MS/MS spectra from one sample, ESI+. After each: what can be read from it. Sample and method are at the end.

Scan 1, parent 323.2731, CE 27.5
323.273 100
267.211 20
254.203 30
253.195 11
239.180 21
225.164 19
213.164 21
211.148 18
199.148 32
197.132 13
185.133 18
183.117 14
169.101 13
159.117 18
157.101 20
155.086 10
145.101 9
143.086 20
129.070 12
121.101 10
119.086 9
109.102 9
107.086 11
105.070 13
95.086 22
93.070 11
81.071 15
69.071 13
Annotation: Ion formula probably C24H35+. Confidence 0.61.
Fragment ions: 69.071 = C5H9+; 81.071 = C6H9+; 93.070 = C7H9+; 95.086 = C7H11+; 105.070 = C8H9+; 107.086 = C8H11+; 109.102 = C8H13+; 119.086 = C9H11+; 121.101 = C9H13+; 129.070 = C10H9+ (C14H26 lost); 143.086 = C11H11+ (C13H24 lost); 145.101 = C11H13+ (C13H22 lost); 155.086 = C12H11+ (C12H24 lost); 157.101 = C12H13+ (C12H22 lost); 159.117 = C12H15+ (C12H20 lost); 169.101 = C13H13+ (C11H22 lost); 183.117 = C14H15+ (C10H20 lost); 185.133 = C14H17+ (C10H18 lost); 197.132 = C15H17+ (C9H18 lost); 199.148 = C15H19+ (C9H16 lost); 211.148 = C16H19+ (C8H16 lost); 213.164 = C16H21+ (C8H14 lost); 225.164 = C17H21+ (C7H14 lost); 239.180 = C18H23+ (C6H12 lost); 253.195 = C19H25+ (C5H10 lost); 254.203 = C19H26+•; 267.211 = C20H27+ (C4H8 lost); 323.273 = C24H35+ (precursor)

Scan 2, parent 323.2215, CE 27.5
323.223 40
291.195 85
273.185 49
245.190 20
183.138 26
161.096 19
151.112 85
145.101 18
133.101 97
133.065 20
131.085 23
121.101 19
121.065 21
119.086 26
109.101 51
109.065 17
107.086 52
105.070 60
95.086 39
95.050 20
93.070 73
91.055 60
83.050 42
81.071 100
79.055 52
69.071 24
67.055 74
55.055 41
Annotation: A weak lead: FA 18:4;O2 methyl ester, C19H30O4, [M+H]+. Confidence 0.52.
Fragment ions: 55.055 = C4H7+; 67.055 = C5H7+; 69.071 = C5H9+; 79.055 = C6H7+; 81.071 = C6H9+; 83.050 = C5H7O+; 91.055 = C7H7+; 93.070 = C7H9+; 95.050 = C6H7O+; 95.086 = C7H11+; 105.070 = C8H9+; 107.086 = C8H11+; 109.065 = C7H9O+; 109.101 = C8H13+; 119.086 = C9H11+; 121.065 = C8H9O+; 121.101 = C9H13+; 131.085 = C10H11+ (C9H20O4 lost); 133.065 = C9H9O+ (C10H22O3 lost); 133.101 = C10H13+ (C9H18O4 lost); 145.101 = C11H13+ (C8H18O4 lost); 151.112 = C10H15O+ (C9H16O3 lost); 161.096 = C11H13O+ (C8H18O3 lost); 183.138 = C11H19O2+ (C8H12O2 lost); 245.190 = C17H25O+ (C2H6O3 lost); 273.185 = C18H25O2+ (CH6O2 lost); 291.195 = C18H27O3+ (CH4O lost); 323.223 = C19H31O4+ (precursor)

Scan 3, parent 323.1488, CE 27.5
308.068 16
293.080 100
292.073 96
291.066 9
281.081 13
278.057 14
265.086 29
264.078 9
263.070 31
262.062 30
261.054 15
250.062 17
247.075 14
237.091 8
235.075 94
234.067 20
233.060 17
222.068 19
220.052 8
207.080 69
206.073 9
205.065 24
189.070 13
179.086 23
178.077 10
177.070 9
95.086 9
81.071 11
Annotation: Ion formula probably C17H23O6+.

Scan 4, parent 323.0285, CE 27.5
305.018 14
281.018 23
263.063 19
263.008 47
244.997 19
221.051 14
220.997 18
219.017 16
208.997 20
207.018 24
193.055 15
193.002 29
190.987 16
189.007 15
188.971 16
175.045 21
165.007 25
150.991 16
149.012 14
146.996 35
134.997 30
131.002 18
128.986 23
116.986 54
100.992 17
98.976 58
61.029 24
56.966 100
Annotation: Precursor loses C2H2O to 281.018, C2H4O2 to 263.008, C5H8O4 to 190.987, C6H8O6 to 146.996. No formula scored well. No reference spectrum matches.

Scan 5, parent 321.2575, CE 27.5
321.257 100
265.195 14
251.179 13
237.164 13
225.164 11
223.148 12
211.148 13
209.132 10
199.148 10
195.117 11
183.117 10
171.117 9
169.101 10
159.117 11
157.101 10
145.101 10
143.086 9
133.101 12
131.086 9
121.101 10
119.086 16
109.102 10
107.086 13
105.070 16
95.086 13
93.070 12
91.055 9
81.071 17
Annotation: Ion formula probably C24H33+. Confidence 0.76.
Fragment ions: 81.071 = C6H9+; 91.055 = C7H7+; 93.070 = C7H9+; 95.086 = C7H11+; 105.070 = C8H9+; 107.086 = C8H11+; 109.102 = C8H13+; 119.086 = C9H11+; 121.101 = C9H13+; 131.086 = C10H11+ (C14H22 lost); 133.101 = C10H13+ (C14H20 lost); 143.086 = C11H11+ (C13H22 lost); 145.101 = C11H13+ (C13H20 lost); 157.101 = C12H13+ (C12H20 lost); 159.117 = C12H15+ (C12H18 lost); 169.101 = C13H13+ (C11H20 lost); 171.117 = C13H15+ (C11H18 lost); 183.117 = C14H15+ (C10H18 lost); 195.117 = C15H15+ (C9H18 lost); 199.148 = C15H19+ (C9H14 lost); 209.132 = C16H17+ (C8H16 lost); 211.148 = C16H19+ (C8H14 lost); 223.148 = C17H19+ (C7H14 lost); 225.164 = C17H21+ (C7H12 lost); 237.164 = C18H21+ (C6H12 lost); 251.179 = C19H23+ (C5H10 lost); 265.195 = C20H25+ (C4H8 lost); 321.257 = C24H33+ (precursor)

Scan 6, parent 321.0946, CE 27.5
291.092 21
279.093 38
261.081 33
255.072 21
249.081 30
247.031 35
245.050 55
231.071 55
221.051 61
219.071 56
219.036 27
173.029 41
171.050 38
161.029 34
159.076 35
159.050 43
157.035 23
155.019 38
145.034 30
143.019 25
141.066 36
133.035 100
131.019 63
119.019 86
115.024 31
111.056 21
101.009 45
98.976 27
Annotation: Small ions: 141.066 C6H9N2O2+, 111.056 C5H7N2O+. No formula scored well. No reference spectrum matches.

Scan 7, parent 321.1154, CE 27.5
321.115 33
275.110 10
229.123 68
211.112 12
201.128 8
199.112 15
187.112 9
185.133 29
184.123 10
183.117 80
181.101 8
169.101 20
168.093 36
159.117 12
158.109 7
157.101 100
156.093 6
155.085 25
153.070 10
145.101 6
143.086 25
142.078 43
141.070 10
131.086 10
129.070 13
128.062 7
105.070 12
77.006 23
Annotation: Likely formula C17H20O4S ([M+H]+, ion C17H21O4S+). Confidence 0.79.
Fragment ions: 77.006 = C2H5OS+; 105.070 = C8H9+; 129.070 = C10H9+ (C7H12O4S lost); 131.086 = C10H11+ (C7H10O4S lost); 141.070 = C11H9+ (C6H12O4S lost); 142.078 = C11H10+•; 143.086 = C11H11+ (C6H10O4S lost); 145.101 = C11H13+ (C6H8O4S lost); 153.070 = C12H9+ (C5H12O4S lost); 155.085 = C12H11+ (C5H10O4S lost); 157.101 = C12H13+ (C5H8O4S lost); 159.117 = C12H15+ (C5H6O4S lost); 168.093 = C13H12+•; 169.101 = C13H13+ (C4H8O4S lost); 181.101 = C14H13+ (C3H8O4S lost); 183.117 = C14H15+ (C3H6O4S lost); 185.133 = C14H17+ (C3H4O4S lost); 187.112 = C13H15O+ (C4H6O3S lost); 199.112 = C14H15O+ (C3H6O3S lost); 201.128 = C14H17O+ (C3H4O3S lost); 211.112 = C15H15O+ (C2H6O3S lost); 229.123 = C15H17O2+ (C2H4O2S lost); 275.110 = C16H19O2S+ (CH2O2 lost); 321.115 = C17H21O4S+ (precursor)

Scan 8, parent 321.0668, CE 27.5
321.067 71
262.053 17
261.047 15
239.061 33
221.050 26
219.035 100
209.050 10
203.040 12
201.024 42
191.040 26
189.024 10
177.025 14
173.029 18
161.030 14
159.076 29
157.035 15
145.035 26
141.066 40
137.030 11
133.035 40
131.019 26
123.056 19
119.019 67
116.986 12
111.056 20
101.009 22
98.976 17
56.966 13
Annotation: Precursor loses C2H4O2 to 261.047, C5H8O4 to 189.024, C6H8O6 to 145.035. Small ions: 141.066 C6H9N2O2+, 123.056 C6H7N2O+, 111.056 C5H7N2O+. No formula scored well. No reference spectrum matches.

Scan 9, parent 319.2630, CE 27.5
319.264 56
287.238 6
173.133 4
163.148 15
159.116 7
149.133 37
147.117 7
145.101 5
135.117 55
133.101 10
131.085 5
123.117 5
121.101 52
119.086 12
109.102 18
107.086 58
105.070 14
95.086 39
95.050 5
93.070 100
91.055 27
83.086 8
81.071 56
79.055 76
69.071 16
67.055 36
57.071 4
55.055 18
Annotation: A weak lead: FA 20:3;O methyl ester, C21H36O3, [M+H-H2O]+. Confidence 0.71.
Fragment ions: 55.055 = C4H7+; 57.071 = C4H9+; 67.055 = C5H7+; 69.071 = C5H9+; 79.055 = C6H7+; 81.071 = C6H9+; 83.086 = C6H11+; 91.055 = C7H7+; 93.070 = C7H9+; 95.050 = C6H7O+; 95.086 = C7H11+; 105.070 = C8H9+; 107.086 = C8H11+; 109.102 = C8H13+; 119.086 = C9H11+; 121.101 = C9H13+ (C12H22O2 lost); 123.117 = C9H15+ (C12H20O2 lost); 131.085 = C10H11+ (C11H24O2 lost); 133.101 = C10H13+ (C11H22O2 lost); 135.117 = C10H15+ (C11H20O2 lost); 145.101 = C11H13+ (C10H22O2 lost); 147.117 = C11H15+ (C10H20O2 lost); 149.133 = C11H17+ (C10H18O2 lost); 159.116 = C12H15+ (C9H20O2 lost); 163.148 = C12H19+ (C9H16O2 lost); 173.133 = C13H17+ (C8H18O2 lost); 287.238 = C20H31O+ (CH4O lost); 319.264 = C21H35O2+ (precursor)

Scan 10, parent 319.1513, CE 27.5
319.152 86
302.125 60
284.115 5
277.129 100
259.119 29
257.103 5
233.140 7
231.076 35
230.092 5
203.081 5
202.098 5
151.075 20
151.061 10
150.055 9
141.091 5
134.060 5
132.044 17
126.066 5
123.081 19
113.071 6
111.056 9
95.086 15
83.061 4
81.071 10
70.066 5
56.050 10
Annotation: Precursor loses NH3 to 302.125. Tentative formulas, best first: C14H19N6O3+ (86% of fragment height). If right, neutral C14H18N6O3, [M+H]+. Under C14H19N6O3+: assigned ions: 302.125 C14H16N5O3+, 284.115 C14H14N5O2+, 277.129 C13H17N4O3+, 259.119 C13H15N4O2+, 257.103 C13H13N4O2+, 233.140 C12H17N4O+, 231.076 C12H11N2O3+, 230.092 C12H12N3O2+, 203.081 C11H11N2O2+, 202.098 C11H12N3O+, 151.075 C9H11O2+, 151.061 C6H7N4O+, 150.055 C8H8NO2+, 141.091 C8H13O2+, 134.060 C8H8NO+, 132.044 C8H6NO+, 126.066 C5H8N3O+, 123.081 C8H11O+, 113.071 C5H9N2O+, 111.056 C5H7N2O+, 95.086 C7H11+, 83.061 C4H7N2+, 81.071 C6H9+, 70.066 C4H8N+, 56.050 C3H6N+. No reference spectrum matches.

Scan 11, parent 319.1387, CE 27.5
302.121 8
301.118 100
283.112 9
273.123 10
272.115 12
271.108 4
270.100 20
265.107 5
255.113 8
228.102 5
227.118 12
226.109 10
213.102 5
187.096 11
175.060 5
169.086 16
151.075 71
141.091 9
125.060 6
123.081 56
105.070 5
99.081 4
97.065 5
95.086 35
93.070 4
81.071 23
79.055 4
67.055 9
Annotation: Ion formula probably C14H23O8+. Confidence 0.83.
Fragment ions: 67.055 = C5H7+; 79.055 = C6H7+; 81.071 = C6H9+; 93.070 = C7H9+; 95.086 = C7H11+; 97.065 = C6H9O+; 99.081 = C6H11O+; 105.070 = C8H9+; 123.081 = C8H11O+ (C6H12O7 lost); 125.060 = C7H9O2+ (C7H14O6 lost); 141.091 = C8H13O2+ (C6H10O6 lost); 151.075 = C9H11O2+ (C5H12O6 lost); 169.086 = C9H13O3+ (C5H10O5 lost); 175.060 = C7H11O5+ (C7H12O3 lost); 187.096 = C9H15O4+ (C5H8O4 lost); 265.107 = C14H17O5+ (3 H2O lost)

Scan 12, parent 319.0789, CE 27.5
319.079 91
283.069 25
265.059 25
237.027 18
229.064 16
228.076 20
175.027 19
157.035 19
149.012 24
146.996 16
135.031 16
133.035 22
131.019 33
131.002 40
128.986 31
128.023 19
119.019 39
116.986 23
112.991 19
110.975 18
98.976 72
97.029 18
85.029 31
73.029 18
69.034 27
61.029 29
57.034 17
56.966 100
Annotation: Small ions: 97.029 C5H5O2+, 85.029 C4H5O2+. No formula scored well. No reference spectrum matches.

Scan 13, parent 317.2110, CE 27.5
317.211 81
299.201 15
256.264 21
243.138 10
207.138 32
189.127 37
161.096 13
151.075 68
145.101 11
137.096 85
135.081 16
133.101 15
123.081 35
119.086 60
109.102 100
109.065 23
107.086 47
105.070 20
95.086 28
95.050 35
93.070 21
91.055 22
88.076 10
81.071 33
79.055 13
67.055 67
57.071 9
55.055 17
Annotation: Likely formula C20H28O3 ([M+H]+, ion C20H29O3+). Confidence 0.78.
Fragment ions: 55.055 = C4H7+; 57.071 = C4H9+; 67.055 = C5H7+; 79.055 = C6H7+; 81.071 = C6H9+; 91.055 = C7H7+; 93.070 = C7H9+; 95.050 = C6H7O+; 95.086 = C7H11+; 105.070 = C8H9+; 107.086 = C8H11+; 109.065 = C7H9O+; 109.102 = C8H13+; 119.086 = C9H11+ (C11H18O3 lost); 123.081 = C8H11O+ (C12H18O2 lost); 133.101 = C10H13+ (C10H16O3 lost); 135.081 = C9H11O+ (C11H18O2 lost); 137.096 = C9H13O+ (C11H16O2 lost); 145.101 = C11H13+ (C9H16O3 lost); 151.075 = C9H11O2+ (C11H18O lost); 161.096 = C11H13O+ (C9H16O2 lost); 189.127 = C13H17O+ (C7H12O2 lost); 207.138 = C13H19O2+ (C7H10O lost); 243.138 = C16H19O2+ (C4H10O lost); 299.201 = C20H27O2+ (H2O lost); 317.211 = C20H29O3+ (precursor)
Candidates for C20H28O3 [M+H]+, with the chance of each: hydroxyretinoate, CC(C=CC1=C(C)C(O)CCC1(C)C)=CC=CC(C)=CC(=O)O (0.18); CC(C=CC1=C(C)C(=O)C(O)CC1(C)C)=CC=CC(C)=CCO (0.07); CC(C=CC=C(C)C=CC(=O)C1(C)CC(O)CC1(C)C)=CC=O (0.05); CC(C=CC=C(C)C=CC12OC1(C)CC(O)CC2(C)C)=CC=O (in silico) (0.03); other (0.67)

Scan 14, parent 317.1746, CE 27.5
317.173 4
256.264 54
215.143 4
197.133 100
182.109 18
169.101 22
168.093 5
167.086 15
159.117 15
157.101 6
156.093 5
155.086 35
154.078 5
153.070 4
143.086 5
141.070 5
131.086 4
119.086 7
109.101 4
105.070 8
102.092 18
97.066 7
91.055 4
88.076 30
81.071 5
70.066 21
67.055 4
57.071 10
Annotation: Small ions: 169.101 C13H13+, 159.117 C12H15+, 157.101 C12H13+, 155.086 C12H11+, 141.070 C11H9+, 119.086 C9H11+, 105.070 C8H9+, 102.092 C5H12NO+. No formula scored well. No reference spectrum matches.

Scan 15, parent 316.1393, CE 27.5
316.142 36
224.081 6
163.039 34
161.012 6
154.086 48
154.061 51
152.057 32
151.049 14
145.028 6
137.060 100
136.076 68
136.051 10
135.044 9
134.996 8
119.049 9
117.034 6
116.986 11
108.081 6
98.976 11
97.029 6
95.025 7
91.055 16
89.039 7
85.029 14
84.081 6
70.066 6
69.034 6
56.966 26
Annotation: Likely formula C14H21NO7 ([M+H]+, ion C14H22NO7+). Confidence 0.74.
Fragment ions: 69.034 = C4H5O+; 70.066 = C4H8N+; 84.081 = C5H10N+; 85.029 = C4H5O2+; 89.039 = C7H5+; 91.055 = C7H7+; 97.029 = C5H5O2+; 108.081 = C7H10N+; 117.034 = C8H5O+ (C6H17NO6 lost); 119.049 = C8H7O+ (C6H15NO6 lost); 135.044 = C8H7O2+ (C6H15NO5 lost); 136.076 = C8H10NO+ (C6H12O6 lost); 137.060 = C8H9O2+ (C6H13NO5 lost); 145.028 = C9H5O2+ (C5H17NO5 lost); 154.086 = C8H12NO2+ (C6H10O5 lost); 163.039 = C9H7O3+ (C5H15NO4 lost); 316.142 = C14H22NO7+ (precursor)

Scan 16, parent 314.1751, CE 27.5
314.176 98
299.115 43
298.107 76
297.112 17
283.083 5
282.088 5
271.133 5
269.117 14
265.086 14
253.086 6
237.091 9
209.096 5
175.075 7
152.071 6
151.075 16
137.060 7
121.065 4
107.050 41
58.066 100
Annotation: Precursor loses C2H7N to 269.117. Small ions: 152.071 C8H10NO2+, 151.075 C9H11O2+, 137.060 C8H9O2+, 107.050 C7H7O+. No formula scored well. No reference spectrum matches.

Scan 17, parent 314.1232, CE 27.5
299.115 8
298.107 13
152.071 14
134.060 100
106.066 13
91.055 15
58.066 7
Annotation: Tentatively CNc1ccccc1C(=O)OC1OC(CO)C(O)C(O)C1O or a related isomer (C14H19NO7, [M+H]+). Confidence 0.51.
Fragment ions: 58.066 = C3H8N+; 91.055 = C7H7+; 106.066 = C7H8N+; 134.060 = C8H8NO+ (C6H12O6 lost); 152.071 = C8H10NO2+ (C6H10O5 lost)
Candidates for C14H19NO7 [M+H]+, with the chance of each: CNc1ccccc1C(=O)OC1OC(CO)C(O)C(O)C1O (0.39); other (0.61)

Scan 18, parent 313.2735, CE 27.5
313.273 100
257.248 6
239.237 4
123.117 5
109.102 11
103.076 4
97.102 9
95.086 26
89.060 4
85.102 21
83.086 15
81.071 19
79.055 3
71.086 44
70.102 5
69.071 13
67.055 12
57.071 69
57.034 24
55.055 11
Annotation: A weak lead: MG 16:0, C19H38O4, [M+H-H2O]+. Confidence 0.67.
Fragment ions: 55.055 = C4H7+; 57.034 = C3H5O+; 57.071 = C4H9+; 67.055 = C5H7+; 69.071 = C5H9+; 71.086 = C5H11+; 79.055 = C6H7+; 81.071 = C6H9+; 83.086 = C6H11+; 85.102 = C6H13+; 95.086 = C7H11+; 97.102 = C7H13+; 103.076 = C5H11O2+; 109.102 = C8H13+; 123.117 = C9H15+ (C10H22O3 lost); 239.237 = C16H31O+ (C3H6O2 lost); 257.248 = C16H33O2+ (C3H4O lost); 313.273 = C19H37O3+ (precursor)

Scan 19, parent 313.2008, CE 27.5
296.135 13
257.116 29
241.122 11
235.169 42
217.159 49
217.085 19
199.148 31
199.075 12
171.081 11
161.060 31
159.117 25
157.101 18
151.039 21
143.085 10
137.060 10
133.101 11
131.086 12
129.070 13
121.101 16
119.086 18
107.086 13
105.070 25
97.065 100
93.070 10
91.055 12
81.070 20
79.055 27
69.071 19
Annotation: Likely formula C17H28O5 ([M+H]+, ion C17H29O5+). Confidence 0.76.
Fragment ions: 69.071 = C5H9+; 79.055 = C6H7+; 81.070 = C6H9+; 91.055 = C7H7+; 93.070 = C7H9+; 97.065 = C6H9O+; 105.070 = C8H9+; 107.086 = C8H11+; 119.086 = C9H11+ (C8H18O5 lost); 121.101 = C9H13+ (C8H16O5 lost); 129.070 = C10H9+ (C7H20O5 lost); 131.086 = C10H11+ (C7H18O5 lost); 133.101 = C10H13+ (C7H16O5 lost); 137.060 = C8H9O2+ (C9H20O3 lost); 143.085 = C11H11+ (C6H18O5 lost); 151.039 = C8H7O3+ (C9H22O2 lost); 157.101 = C12H13+ (C5H16O5 lost); 159.117 = C12H15+ (C5H14O5 lost); 161.060 = C10H9O2+ (C7H20O3 lost); 171.081 = C12H11O+ (C5H18O4 lost); 199.148 = C15H19+ (C2H10O5 lost); 217.159 = C15H21O+ (C2H8O4 lost); 235.169 = C15H23O2+ (C2H6O3 lost)

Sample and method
Organism listed for the study: Liriodendron chinense
Acquired on: Q Exactive
Title: Reference metabolome of Liriodendron chinense, several tissues, redundant spectra removed
